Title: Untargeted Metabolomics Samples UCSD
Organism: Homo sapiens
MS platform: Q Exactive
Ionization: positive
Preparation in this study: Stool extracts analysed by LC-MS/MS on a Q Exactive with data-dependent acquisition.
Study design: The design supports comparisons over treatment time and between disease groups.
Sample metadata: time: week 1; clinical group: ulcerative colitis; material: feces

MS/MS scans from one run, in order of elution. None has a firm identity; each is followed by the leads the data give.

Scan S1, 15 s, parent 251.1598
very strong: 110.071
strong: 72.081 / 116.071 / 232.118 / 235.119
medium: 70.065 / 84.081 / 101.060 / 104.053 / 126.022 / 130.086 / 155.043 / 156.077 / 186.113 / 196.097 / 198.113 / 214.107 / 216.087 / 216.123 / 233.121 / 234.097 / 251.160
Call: Composition C10H23N2O5+; not identified further. A better scan would help confirm this.

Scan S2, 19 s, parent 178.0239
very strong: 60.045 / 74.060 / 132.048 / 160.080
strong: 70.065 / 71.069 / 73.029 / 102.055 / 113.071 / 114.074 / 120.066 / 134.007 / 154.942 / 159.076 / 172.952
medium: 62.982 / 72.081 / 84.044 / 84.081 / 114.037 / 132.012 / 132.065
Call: Fragments with one fitting formula: 73.029 C3H5O2+. No confident formula. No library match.

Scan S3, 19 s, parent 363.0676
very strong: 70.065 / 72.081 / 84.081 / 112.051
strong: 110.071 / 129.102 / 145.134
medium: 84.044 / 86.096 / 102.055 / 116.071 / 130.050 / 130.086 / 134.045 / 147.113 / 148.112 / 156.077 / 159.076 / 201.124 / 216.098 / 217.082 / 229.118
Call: Fragments with one fitting formula: 159.076 C6H11N2O3+, 156.077 C6H10N3O2+, 148.112 C10H14N+, 147.113 C6H15N2O2+, 145.134 C7H17N2O+, 130.086 C6H12NO2+, 130.050 C5H8NO3+, 129.102 C6H13N2O+, 116.071 C5H10NO2+, 112.051 C4H6N3O+, 110.071 C5H8N3+, 102.055 C4H8NO2+, 86.096 C5H12N+, 84.081 C5H10N+, 84.044 C4H6NO+, 72.081 C4H10N+, 70.065 C4H8N+. Tentative formulas, best first: C9H17N4NaO8P+ (score 0.10, explains 95%). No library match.

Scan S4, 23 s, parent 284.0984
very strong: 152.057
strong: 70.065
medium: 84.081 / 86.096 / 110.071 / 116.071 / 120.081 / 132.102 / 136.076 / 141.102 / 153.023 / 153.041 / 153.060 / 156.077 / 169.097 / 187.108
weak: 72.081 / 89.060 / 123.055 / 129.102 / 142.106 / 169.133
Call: [M+H]+ of C10H13N5O5; best candidate, uncertain: Guanosine, Nc1nc2c(ncn2C2OC(CO)C(O)C2O)c(=O)[nH]1. Class: Purine nucleosides. Estimated probability 0.65.
Peaks: 169.097 C8H13N2O2+ loss of C2HN3O3 | 156.077 C6H10N3O2+ loss of C4H4N2O3 | 153.041 C5H5N4O2+ loss of C5H9NO3 | 152.057 C5H6N5O+ loss of C5H8O4 | 141.102 C7H13N2O+ loss of C3HN3O4 | 136.076 C8H10NO+ loss of C2H4N4O4 | 120.081 C8H10N+ loss of C2H4N4O5 | 116.071 C5H10NO2+ loss of C5H4N4O3 | 110.071 C5H8N3+ loss of C5H6N2O5 | 84.081 C5H10N+ | 72.081 C4H10N+ | 70.065 C4H8N+
Candidates for C10H13N5O5 [M+H]+, with the chance of each: Guanosine, Nc1nc2c(ncn2C2OC(CO)C(O)C2O)c(=O)[nH]1 (0.65) | not listed (0.35)

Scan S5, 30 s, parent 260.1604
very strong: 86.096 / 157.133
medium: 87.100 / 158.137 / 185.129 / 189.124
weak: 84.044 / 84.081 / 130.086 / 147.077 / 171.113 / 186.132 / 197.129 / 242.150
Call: Ion C11H22N3O4+, likely [M+H]+ of C11H21N3O4; structure open. Class: Carboxylic acids and derivatives. A better scan would help confirm this. Estimated probability 0.90.
Peaks: 189.124 C8H17N2O3+ loss of C3H5NO | 185.129 C9H17N2O2+ loss of C2H5NO2 | 157.133 C8H17N2O+ loss of C3H5NO3 | 86.096 C5H12N+ loss of C6H10N2O4

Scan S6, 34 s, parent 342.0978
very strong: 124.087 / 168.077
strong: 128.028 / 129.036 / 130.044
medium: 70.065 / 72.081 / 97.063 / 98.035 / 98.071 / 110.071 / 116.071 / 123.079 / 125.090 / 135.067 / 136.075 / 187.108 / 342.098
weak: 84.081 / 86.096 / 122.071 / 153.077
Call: Fragments with one fitting formula: 168.077 C7H10N3O2+, 135.067 C6H7N4+, 124.087 C6H10N3+, 116.071 C5H10NO2+, 110.071 C5H8N3+, 98.071 C4H8N3+, 98.035 C3H4N3O+, 72.081 C4H10N+, 70.065 C4H8N+. No confident formula. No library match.

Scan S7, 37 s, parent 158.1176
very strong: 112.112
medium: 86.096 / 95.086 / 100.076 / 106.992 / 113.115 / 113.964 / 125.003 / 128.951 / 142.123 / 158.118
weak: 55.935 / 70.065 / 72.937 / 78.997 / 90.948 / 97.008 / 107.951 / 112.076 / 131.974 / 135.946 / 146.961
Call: Ion C8H16NO2+, likely [M+H]+ of C8H15NO2; structure open. Estimated probability 0.89.
Peaks: 158.118 C8H16NO2+ precursor | 112.112 C7H14N+ loss of CH2O2 | 100.076 C5H10NO+ loss of C3H6O | 95.086 C7H11+ loss of CH5NO2 | 86.096 C5H12N+ loss of C3H4O2 | 70.065 C4H8N+ loss of C4H8O2
Candidates for C8H15NO2 [M+H]+, with the chance of each: 2-aminooct-5-enoic acid, CCC=CCCC(N)C(=O)O (0.47) | not listed (0.53)

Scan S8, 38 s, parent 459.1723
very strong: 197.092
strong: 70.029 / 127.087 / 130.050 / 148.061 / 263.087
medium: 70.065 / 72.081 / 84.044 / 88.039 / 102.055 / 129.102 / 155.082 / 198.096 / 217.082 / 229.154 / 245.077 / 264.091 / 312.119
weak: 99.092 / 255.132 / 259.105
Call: Tentative formulas, best first: C18H27N4O10+ (score 0.73, explains 97%). If right, neutral C18H26N4O10, [M+H]+. If C18H27N4O10+: main product ions: 312.119 C13H18N3O6+, 263.087 C9H15N2O7+, 245.077 C9H13N2O6+, 229.154 C11H21N2O3+, 217.082 C8H13N2O5+, 197.092 C9H13N2O3+, 155.082 C7H11N2O2+, 148.061 C5H10NO4+, 130.050 C5H8NO3+, 129.102 C6H13N2O+, 127.087 C6H11N2O+, 102.055 C4H8NO2+, 99.092 C5H11N2+, 88.039 C3H6NO2+, 84.044 C4H6NO+, 72.081 C4H10N+, 70.065 C4H8N+, 70.029 C3H4NO+. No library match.

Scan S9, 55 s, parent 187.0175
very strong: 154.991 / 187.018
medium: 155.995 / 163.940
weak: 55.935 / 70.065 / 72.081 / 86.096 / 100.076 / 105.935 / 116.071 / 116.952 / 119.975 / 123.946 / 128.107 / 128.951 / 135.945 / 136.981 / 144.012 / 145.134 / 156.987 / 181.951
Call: Precursor loses CH4O to 154.991. Tentative formulas, best first: C6H7N2O3S+ (score 0.16, explains 37%). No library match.

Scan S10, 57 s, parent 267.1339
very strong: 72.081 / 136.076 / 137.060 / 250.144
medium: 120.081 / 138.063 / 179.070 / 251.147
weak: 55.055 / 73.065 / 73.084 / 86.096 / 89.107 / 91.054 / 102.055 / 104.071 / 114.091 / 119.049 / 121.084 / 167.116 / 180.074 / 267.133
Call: Tentative composition C13H19N2O4+. Estimated probability 0.64.
Peaks: 267.133 C13H19N2O4+ precursor | 179.070 C10H11O3+ loss of C3H8N2O | 137.060 C8H9O2+ loss of C5H10N2O2 | 136.076 C8H10NO+ loss of C5H9NO3 | 120.081 C8H10N+ loss of C5H9NO4 | 89.107 C4H13N2+ loss of C9H6O4 | 72.081 C4H10N+ loss of C9H9NO4

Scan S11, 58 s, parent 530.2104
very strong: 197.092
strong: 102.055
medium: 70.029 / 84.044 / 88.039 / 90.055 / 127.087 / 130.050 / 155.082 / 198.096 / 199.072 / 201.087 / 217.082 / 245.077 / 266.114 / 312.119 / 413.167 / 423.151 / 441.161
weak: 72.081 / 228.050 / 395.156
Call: Fragments with one fitting formula: 155.082 C7H11N2O2+, 130.050 C5H8NO3+, 127.087 C6H11N2O+, 102.055 C4H8NO2+, 90.055 C3H8NO2+, 88.039 C3H6NO2+, 84.044 C4H6NO+, 70.029 C3H4NO+. No confident formula. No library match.

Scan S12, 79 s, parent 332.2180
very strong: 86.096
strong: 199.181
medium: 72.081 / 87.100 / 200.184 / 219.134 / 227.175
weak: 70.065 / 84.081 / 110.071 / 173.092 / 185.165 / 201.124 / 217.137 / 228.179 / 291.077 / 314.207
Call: Ion C15H30N3O5+, likely [M+H]+ of C15H29N3O5; structure open. Class: Polypeptides. Estimated probability 0.97.
Peaks: 227.175 C12H23N2O2+ loss of C3H7NO3 | 219.134 C9H19N2O4+ loss of C6H11NO | 199.181 C11H23N2O+ loss of C4H7NO4 | 86.096 C5H12N+ | 72.081 C4H10N+
Candidates for C15H29N3O5 [M+H]+, with the chance of each: Ile-Ile-Ser, CCC(C)C(N)C(=O)NC(C(=O)NC(CO)C(=O)O)C(C)CC (0.09) | Ile-Leu-Ser, CCC(C)C(N)C(=O)NC(CC(C)C)C(=O)NC(CO)C(=O)O (0.08) | Leu-Ile-Ser, CCC(C)C(NC(=O)C(N)CC(C)C)C(=O)NC(CO)C(=O)O (0.07) | Leu-Leu-Ser, CC(C)CC(N)C(=O)NC(CC(C)C)C(=O)NC(CO)C(=O)O (0.05) | not listed (0.71)

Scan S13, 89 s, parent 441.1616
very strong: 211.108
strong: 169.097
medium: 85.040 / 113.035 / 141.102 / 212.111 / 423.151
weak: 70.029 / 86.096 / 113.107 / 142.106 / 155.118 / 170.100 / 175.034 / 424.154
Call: Tentative formulas, best first: C18H25N4O9+ (score 0.76, explains 88%). If right, neutral C18H24N4O9, [M+H]+. If C18H25N4O9+: peaks explained: 423.151 C18H23N4O8+, 211.108 C10H15N2O3+, 169.097 C8H13N2O2+, 141.102 C7H13N2O+, 113.107 C6H13N2+, 113.035 C4H5N2O2+, 85.040 C3H5N2O+. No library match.

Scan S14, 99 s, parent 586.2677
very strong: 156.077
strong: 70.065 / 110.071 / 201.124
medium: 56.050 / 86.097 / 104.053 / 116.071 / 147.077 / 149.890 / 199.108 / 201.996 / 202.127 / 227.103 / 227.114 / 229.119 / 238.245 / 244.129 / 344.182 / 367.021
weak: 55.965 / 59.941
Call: Fragments with one fitting formula: 156.077 C6H10N3O2+, 116.071 C5H10NO2+, 110.071 C5H8N3+, 86.097 C5H12N+, 70.065 C4H8N+, 56.050 C3H6N+. No confident formula. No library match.

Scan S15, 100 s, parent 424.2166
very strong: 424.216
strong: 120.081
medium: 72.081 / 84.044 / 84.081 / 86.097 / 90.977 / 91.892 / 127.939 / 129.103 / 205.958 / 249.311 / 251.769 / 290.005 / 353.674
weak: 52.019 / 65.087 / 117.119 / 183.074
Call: Ion C17H31N5NaO6+, likely [M+Na]+ of C17H31N5O6; structure open. Class: Polypeptides. This ion alone may not settle the call. Estimated probability 0.85.
Peaks: 424.216 C17H31N5NaO6+ precursor | 183.074 C6H12N2NaO3+ | 129.103 C6H13N2O+ | 120.081 C8H10N+ | 86.097 C5H12N+ | 84.081 C5H10N+ | 84.044 C4H6NO+ | 72.081 C4H10N+ | 52.019 C3H2N+

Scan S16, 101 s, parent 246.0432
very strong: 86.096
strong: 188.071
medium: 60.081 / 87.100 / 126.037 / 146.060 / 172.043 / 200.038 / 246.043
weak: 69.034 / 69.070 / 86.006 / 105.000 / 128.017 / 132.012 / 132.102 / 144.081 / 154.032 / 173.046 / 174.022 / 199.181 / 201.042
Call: Precursor loses CH2O2 to 200.038, C2H2O3 to 172.043. Fragments with one fitting formula: 60.081 C3H10N+. No confident formula. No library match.

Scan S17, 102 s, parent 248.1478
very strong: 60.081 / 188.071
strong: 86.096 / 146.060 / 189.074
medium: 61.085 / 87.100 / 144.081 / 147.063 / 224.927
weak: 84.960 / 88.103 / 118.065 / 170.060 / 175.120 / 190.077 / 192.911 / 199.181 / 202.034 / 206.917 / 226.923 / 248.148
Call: [M]+ of C14H19N2O2; best candidate, uncertain: Hypaphorine, C[N+](C)(C)C(Cc1c[nH]c2ccccc12)C(=O)O. What was isolated is the M+1 isotope of that ion. Estimated probability 0.68.

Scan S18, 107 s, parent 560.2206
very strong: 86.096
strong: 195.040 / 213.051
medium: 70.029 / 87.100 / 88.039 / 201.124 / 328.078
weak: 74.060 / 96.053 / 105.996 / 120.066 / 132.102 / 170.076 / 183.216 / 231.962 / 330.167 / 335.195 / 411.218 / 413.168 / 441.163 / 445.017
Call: Fragments with one fitting formula: 88.039 C3H6NO2+, 86.096 C5H12N+, 70.029 C3H4NO+. No confident formula. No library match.

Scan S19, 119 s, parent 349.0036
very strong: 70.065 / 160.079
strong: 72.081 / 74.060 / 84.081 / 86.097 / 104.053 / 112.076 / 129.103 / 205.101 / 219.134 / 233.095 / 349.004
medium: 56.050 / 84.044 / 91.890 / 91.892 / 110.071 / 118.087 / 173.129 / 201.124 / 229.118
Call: Tentative composition C11H10N4NaO4S2+. This ion alone may not settle the call.

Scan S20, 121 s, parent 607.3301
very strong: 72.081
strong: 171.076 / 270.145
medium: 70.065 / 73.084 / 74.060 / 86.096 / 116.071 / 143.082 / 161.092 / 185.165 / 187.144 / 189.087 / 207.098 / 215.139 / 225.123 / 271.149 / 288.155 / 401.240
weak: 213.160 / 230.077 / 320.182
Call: Ion C25H47N6O11+, likely [M+H]+ of C25H46N6O11; structure open. Estimated probability 0.90.
Peaks: 401.240 C18H33N4O6+ | 320.182 C13H26N3O6+ | 288.155 C12H22N3O5+ | 270.145 C12H20N3O4+ | 230.077 C8H12N3O5+ | 225.123 C11H17N2O3+ | 215.139 C10H19N2O3+ | 213.160 C11H21N2O2+ | 207.098 C7H15N2O5+ | 189.087 C7H13N2O4+ | 187.144 C9H19N2O2+ | 185.165 C10H21N2O+ | 171.076 C7H11N2O3+ | 161.092 C6H13N2O3+ | 143.082 C6H11N2O2+ | 116.071 C5H10NO2+ | 86.096 C5H12N+ | 74.060 C3H8NO+ | 72.081 C4H10N+ | 70.065 C4H8N+

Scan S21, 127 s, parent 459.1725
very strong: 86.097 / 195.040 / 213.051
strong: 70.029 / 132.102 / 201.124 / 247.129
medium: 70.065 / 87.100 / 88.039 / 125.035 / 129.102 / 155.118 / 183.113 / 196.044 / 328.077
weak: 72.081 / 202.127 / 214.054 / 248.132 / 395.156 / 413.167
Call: Tentative composition C18H27N4O10+. Estimated probability 0.82.
Peaks: 413.167 C17H25N4O8+ loss of CH2O2 | 395.156 C17H23N4O7+ loss of CH2O2 + H2O | 328.077 C12H14N3O8+ loss of C6H13NO2 | 247.129 C10H19N2O5+ | 213.051 C8H9N2O5+ | 201.124 C9H17N2O3+ | 195.040 C8H7N2O4+ | 183.113 C9H15N2O2+ | 155.118 C8H15N2O+ | 132.102 C6H14NO2+ | 129.102 C6H13N2O+ | 125.035 C5H5N2O2+ | 88.039 C3H6NO2+ | 86.097 C5H12N+ | 72.081 C4H10N+ | 70.065 C4H8N+ | 70.029 C3H4NO+

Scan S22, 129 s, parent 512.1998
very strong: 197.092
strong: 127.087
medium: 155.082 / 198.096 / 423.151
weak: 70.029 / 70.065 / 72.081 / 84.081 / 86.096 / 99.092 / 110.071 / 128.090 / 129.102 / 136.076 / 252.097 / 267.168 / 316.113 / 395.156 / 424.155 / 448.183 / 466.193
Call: Fragments with one fitting formula: 155.082 C7H11N2O2+, 127.087 C6H11N2O+. Tentative formulas, best first: C21H30N5O10+ (score 0.12, explains 97%). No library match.
